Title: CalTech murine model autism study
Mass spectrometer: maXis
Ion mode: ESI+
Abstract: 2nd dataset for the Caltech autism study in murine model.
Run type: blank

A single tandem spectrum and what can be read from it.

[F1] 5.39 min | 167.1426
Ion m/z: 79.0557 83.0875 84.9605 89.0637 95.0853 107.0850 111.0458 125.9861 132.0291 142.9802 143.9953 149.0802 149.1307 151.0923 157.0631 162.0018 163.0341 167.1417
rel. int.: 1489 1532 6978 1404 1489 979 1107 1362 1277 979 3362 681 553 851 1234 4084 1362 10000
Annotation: Likely formula C11H18O ([M+H]+, ion C11H19O+). Much of the strong signal is not assigned to this ion.
